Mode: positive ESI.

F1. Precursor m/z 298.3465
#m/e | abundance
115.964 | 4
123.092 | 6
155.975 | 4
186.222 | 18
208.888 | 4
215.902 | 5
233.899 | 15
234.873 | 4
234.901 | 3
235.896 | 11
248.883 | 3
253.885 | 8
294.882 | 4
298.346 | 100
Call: Ion formula probably C20H44N+. Retention 11.0 min.

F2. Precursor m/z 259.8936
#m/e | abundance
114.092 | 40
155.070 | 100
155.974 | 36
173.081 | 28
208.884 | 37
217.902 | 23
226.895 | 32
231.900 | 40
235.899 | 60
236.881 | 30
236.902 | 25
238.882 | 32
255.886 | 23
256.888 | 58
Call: Reads as inorganic or metal-containing ion. Retention 11.0 min.

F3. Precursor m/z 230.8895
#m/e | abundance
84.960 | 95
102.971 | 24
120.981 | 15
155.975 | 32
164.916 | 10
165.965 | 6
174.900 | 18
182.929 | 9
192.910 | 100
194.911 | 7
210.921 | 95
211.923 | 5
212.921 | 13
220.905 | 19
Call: Reads as inorganic or metal-containing ion. Retention 11.0 min.

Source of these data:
Organism: Homo sapiens
Instrument: Q Exactive
Preparation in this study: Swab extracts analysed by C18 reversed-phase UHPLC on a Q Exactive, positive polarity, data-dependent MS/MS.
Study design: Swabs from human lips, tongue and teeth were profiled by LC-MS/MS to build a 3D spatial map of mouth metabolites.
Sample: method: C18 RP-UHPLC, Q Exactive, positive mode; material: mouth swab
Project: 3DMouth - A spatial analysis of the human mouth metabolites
